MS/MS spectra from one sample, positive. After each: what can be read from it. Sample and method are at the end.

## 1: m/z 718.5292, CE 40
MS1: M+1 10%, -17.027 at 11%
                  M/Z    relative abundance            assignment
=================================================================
               57.070                    16               C4H9+
               59.049                   100              C3H7O+
               69.070                     6               C5H9+
               75.044                     5             C3H7O2+
               89.060                    21             C4H9O2+
               92.077                     4
               97.065                     6              C6H9O+
               98.096                    37
              115.112                     5             C7H15O+
              142.123                    60
              238.220                     5
              277.089                     5
              553.895                     4
Assignment: Composition C35H76NO13+; not identified further. Class: Organooxygen compounds. This scan alone may not settle the call. (p = 0.94). Eluted at 12.2 min.

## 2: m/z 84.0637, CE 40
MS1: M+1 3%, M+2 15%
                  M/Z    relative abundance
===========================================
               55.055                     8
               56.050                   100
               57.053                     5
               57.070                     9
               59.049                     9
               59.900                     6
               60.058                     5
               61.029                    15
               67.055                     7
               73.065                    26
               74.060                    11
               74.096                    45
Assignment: Ion formula probably C4H7N2+. The selected precursor is its M+1 isotope peak. (p = 0.81). Eluted at 12.3 min.

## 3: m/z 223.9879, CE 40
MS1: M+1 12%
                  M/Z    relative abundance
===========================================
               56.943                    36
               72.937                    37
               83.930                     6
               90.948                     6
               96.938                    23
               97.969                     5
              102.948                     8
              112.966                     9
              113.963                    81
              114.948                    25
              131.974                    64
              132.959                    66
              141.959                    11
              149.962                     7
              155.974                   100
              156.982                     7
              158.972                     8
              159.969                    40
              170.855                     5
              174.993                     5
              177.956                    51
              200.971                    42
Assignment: Likely inorganic or metal-containing ion. (p = 0.80). Eluted at 12.7 min.

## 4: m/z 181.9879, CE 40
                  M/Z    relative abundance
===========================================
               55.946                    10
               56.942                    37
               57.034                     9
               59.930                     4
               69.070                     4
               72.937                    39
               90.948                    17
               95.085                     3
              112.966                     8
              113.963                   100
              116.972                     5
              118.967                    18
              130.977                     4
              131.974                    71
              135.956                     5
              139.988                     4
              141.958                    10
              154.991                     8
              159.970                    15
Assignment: Likely inorganic or metal-containing ion. (p = 0.80). Eluted at 12.8 min.

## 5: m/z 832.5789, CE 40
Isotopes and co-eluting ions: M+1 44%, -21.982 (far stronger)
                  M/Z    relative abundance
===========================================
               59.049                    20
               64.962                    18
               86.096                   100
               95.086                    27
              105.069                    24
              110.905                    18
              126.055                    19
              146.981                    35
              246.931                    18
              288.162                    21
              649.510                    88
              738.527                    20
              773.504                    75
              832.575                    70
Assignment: No annotation. Eluted at 13.2 min.

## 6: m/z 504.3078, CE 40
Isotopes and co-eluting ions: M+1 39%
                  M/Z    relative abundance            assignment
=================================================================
               67.055                    97               C5H7+
               81.070                   100               C6H9+
               87.900                    62
              363.290                    93           C23H39O3+
Assignment: Ion formula probably C25H47NO7P+. Class: Glycerophospholipids. (p = 0.81). Eluted at 13.2 min.

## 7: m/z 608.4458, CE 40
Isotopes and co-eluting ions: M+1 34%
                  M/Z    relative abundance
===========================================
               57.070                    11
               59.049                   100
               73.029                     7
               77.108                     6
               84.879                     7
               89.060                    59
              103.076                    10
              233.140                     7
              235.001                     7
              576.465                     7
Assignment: No annotation. Eluted at 13.3 min.

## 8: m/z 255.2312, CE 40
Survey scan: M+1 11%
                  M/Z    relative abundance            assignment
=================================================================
               55.054                    83               C4H7+
               55.928                    19
               57.070                    83               C4H9+
               69.070                   100               C5H9+
               78.011                    23
               81.069                    28               C6H9+
               83.086                    41              C6H11+
               95.086                    36              C7H11+
               97.101                    24              C7H13+
               98.083                    23
              219.210                    30             C16H27+
              223.203                    26
Assignment: Composition C16H31O2+; not identified further. This scan alone may not settle the call. (p = 0.98). Eluted at 13.3 min.
Ranked candidates for C16H30O2 [M+H]+: 11Z-Tetradecenyl acetate, CCC=CCCCCCCCCCCOC(C)=O 0.29; 12E-Tetradecenyl acetate, CC=CCCCCCCCCCCCOC(C)=O 0.03; not listed 0.68

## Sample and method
Organism or sample type: Canis lupus familiaris
Mass spectrometer: Thermo Q Exactive Orbitrap
Sample: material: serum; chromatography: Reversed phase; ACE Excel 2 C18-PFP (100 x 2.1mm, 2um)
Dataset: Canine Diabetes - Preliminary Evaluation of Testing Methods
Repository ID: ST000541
